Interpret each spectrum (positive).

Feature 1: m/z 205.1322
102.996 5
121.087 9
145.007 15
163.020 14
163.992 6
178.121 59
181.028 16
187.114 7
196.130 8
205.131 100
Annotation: Tentative composition C10H18N2NaO+. A better scan would help confirm this. (p = 0.82). Retention 4.2 min.
Fragment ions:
  m/z 178.121 C9H17NNaO+ (loss of HCN)
  m/z 205.131 precursor

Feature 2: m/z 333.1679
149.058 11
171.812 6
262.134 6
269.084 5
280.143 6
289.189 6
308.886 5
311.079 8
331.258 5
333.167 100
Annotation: Tentative composition C17H26NaO5+. A better scan would help confirm this. Retention 5.6 min.

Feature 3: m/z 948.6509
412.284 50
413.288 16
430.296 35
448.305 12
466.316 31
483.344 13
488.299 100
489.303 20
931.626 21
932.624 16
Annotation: [2M+NH4]+ of C26H43NO6; probably glycocholic acid, CC(CCC(=O)NCC(=O)O)C1CCC2C3C(O)CC4CC(O)CCC4(C)C3CC(O)C12C or a near isomer. This ion alone may not settle the call. (p = 0.81). Retention 5.6 min.
Fragment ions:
  m/z 430.296 C26H40NO4+
  m/z 483.344 C26H47N2O6+
  m/z 931.626 C52H87N2O12+ (loss of NH3)
  m/z 932.624 C51H86N3O12+ (loss of CH4)

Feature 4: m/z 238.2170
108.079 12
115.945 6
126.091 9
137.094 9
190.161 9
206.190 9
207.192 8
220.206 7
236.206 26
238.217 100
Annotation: Tentative composition C15H28NO+. A better scan would help confirm this. Retention 6.2 min.

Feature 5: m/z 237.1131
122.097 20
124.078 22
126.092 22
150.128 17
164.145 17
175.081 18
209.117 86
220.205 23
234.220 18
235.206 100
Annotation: Tentative composition C13H17O4+. A better scan would help confirm this. Much of the strong signal is not assigned to this ion. Retention 6.3 min.

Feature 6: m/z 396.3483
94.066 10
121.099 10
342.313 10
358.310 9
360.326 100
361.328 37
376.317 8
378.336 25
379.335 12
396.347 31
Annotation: Tentative composition C24H46NO3+. (p = 0.86). Retention 6.6 min.
Fragment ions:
  m/z 94.066 C6H8N+
  m/z 360.326 C24H42NO+ (loss of 2 H2O)
  m/z 378.336 C24H44NO2+ (loss of H2O)
  m/z 396.347 precursor

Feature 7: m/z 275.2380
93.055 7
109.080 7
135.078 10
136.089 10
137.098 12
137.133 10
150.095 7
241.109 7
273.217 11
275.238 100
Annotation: Tentative composition C19H31O+. A better scan would help confirm this. Retention 6.6 min.

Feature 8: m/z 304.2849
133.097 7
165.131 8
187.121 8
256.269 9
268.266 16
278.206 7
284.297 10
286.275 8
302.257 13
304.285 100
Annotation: Tentative composition C17H38NO3+. Retention 6.6 min.

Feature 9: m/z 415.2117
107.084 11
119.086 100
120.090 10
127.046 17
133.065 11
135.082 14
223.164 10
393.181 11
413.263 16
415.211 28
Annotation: Likely formula C24H30O6 ([M+H]+, ion C24H31O6+). (p = 0.81). Retention 6.7 min.
Fragment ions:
  m/z 119.086 C9H11+
  m/z 133.065 C9H9O+
  m/z 135.082 C9H11O+
  m/z 415.211 precursor

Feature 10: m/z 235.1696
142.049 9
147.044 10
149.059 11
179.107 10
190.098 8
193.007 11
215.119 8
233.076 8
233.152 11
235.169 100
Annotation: Likely formula C15H22O2 ([M+H]+, ion C15H23O2+). Retention 6.8 min.

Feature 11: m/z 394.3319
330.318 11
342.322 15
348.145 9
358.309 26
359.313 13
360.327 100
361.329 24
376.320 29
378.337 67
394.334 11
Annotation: Composition C24H44NO3+; not identified further. Retention 6.8 min.

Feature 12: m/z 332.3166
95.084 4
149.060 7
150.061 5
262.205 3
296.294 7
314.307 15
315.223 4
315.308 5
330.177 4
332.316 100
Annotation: Tentative composition C19H42NO3+. Retention 7.2 min.

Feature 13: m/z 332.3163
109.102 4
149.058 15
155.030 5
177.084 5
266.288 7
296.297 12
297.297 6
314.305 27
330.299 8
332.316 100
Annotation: Tentative composition C19H42NO3+. Retention 7.2 min.

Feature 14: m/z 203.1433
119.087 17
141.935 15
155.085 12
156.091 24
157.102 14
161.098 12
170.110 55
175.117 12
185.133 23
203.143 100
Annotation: Likely formula C14H18O ([M+H]+, ion C14H19O+). (p = 0.74). Retention 7.2 min.
Fragment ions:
  m/z 119.087 C9H11+ (loss of C5H8O)
  m/z 155.085 C12H11+ (loss of C2H8O)
  m/z 157.102 C12H13+ (loss of C2H6O)
  m/z 161.098 C11H13O+ (loss of C3H6)
  m/z 185.133 C14H17+ (loss of H2O)
  m/z 203.143 precursor

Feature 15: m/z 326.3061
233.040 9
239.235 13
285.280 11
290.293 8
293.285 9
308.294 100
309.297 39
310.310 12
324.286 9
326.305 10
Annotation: Likely formula C20H39NO2 ([M+H]+, ion C20H40NO2+). (p = 0.81). Retention 7.4 min.
Fragment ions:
  m/z 285.280 C18H37O2+ (loss of C2H3N)
  m/z 308.294 C20H38NO+ (loss of H2O)
  m/z 326.305 precursor

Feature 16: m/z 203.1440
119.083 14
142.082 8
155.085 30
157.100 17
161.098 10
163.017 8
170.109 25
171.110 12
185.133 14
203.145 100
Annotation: Mass differences fit H2O to 185.133, C3H6 to 161.098. Retention 7.5 min.

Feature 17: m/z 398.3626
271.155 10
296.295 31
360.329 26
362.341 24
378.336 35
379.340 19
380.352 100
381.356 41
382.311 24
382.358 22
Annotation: Composition C24H48NO3+; not identified further. Retention 7.6 min.

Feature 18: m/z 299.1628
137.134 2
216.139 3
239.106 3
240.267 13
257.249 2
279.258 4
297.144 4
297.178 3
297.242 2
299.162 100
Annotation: Tentative composition C19H23O3+. Possibly formed in the source. Retention 7.6 min.

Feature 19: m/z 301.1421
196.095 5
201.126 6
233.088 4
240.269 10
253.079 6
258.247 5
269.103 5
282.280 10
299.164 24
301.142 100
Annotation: Tentative composition C16H22NaO4+. A better scan would help confirm this. Retention 7.7 min.

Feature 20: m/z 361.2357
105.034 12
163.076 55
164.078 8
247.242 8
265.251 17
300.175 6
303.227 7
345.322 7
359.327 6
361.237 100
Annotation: Tentative composition C20H34NaO4+. A better scan would help confirm this. (p = 0.72). Retention 7.7 min.
Fragment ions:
  m/z 105.034 C7H5O+
  m/z 163.076 C10H11O2+
  m/z 361.237 precursor

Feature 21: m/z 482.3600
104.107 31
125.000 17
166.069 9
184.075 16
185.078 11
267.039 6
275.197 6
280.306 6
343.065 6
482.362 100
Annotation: Probably LPC O-16:0, C24H52NO6P, as [M+H]+. A better scan would help confirm this. (p = 0.84). Retention 7.8 min.
Fragment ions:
  m/z 104.107 C5H14NO+
  m/z 125.000 C2H6O4P+
  m/z 482.362 precursor

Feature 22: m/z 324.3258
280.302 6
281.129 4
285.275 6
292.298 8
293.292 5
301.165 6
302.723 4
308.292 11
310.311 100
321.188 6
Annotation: Tentative composition C21H42NO+. (p = 0.78). Retention 7.9 min.
Fragment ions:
  m/z 280.302 C19H38N+ (loss of C2H4O)
  m/z 310.311 C20H40NO+ (loss of CH2)

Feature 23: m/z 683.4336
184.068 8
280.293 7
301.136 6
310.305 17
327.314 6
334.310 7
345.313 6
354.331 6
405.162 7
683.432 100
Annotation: Tentative composition C35H64NaO11+. This ion alone may not settle the call. Retention 7.9 min.

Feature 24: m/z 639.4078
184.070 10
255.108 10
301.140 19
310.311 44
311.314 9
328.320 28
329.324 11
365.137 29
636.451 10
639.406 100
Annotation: Tentative composition C33H60NaO10+. This ion alone may not settle the call. Retention 7.9 min.

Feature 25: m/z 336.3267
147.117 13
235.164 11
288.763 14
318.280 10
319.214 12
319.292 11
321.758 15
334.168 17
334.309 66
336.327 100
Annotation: Formula candidates: C22H42NO+ (score 0.26, explains 30%). Retention 7.9 min.

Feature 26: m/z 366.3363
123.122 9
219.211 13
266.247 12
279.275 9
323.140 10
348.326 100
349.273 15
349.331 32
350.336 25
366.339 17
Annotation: Tentative composition C23H44NO2+. (p = 0.85). Retention 8.0 min.
Fragment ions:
  m/z 219.211 C16H27+
  m/z 266.247 C17H32NO+
  m/z 348.326 C23H42NO+ (loss of H2O)
  m/z 366.339 precursor

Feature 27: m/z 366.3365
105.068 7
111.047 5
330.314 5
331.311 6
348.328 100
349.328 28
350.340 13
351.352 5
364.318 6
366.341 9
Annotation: Tentative composition C23H44NO2+. (p = 0.82). Retention 8.0 min.
Fragment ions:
  m/z 330.314 C23H40N+ (loss of 2 H2O)
  m/z 348.328 C23H42NO+ (loss of H2O)
  m/z 366.341 precursor

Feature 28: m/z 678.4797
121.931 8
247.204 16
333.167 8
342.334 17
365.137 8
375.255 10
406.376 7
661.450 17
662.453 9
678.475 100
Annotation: Tentative composition C35H68NO11+. Retention 8.1 min.

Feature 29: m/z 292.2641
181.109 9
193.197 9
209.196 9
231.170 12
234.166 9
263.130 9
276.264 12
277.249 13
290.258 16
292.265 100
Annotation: Tentative composition C19H34NO+. Retention 8.1 min.

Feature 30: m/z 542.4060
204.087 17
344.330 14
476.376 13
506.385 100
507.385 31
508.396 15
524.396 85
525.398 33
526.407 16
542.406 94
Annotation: Mass differences fit H2O to 524.396, 2 H2O to 506.385. Retention 8.2 min.

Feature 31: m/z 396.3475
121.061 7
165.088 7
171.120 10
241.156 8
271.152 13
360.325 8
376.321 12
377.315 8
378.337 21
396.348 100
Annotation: Tentative composition C24H46NO3+. This ion alone may not settle the call. Retention 8.2 min.

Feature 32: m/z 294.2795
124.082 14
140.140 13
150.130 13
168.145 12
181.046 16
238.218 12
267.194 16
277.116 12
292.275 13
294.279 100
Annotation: Tentative composition C19H36NO+. A better scan would help confirm this. Retention 8.2 min.

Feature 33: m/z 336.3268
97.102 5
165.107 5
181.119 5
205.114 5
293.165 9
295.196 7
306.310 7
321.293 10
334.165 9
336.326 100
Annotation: Tentative composition C22H42NO+. This ion alone may not settle the call. Retention 8.2 min.

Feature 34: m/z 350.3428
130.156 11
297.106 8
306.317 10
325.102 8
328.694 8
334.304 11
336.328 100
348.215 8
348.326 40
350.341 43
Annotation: Formula candidates: C23H44NO+ (score 0.46, explains 33%). Retention 8.3 min.

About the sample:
Organism: Tunicata
Instrument: Bruker Maxis qTOF
Study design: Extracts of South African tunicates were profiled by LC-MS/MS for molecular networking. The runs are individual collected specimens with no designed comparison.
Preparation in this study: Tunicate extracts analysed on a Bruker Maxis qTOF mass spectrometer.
Material: tunicate extract
Setting: South Africa marine collection
Method: Bruker Maxis qTOF
Data set: South African Tunicate Collection
Keywords: Tunicates
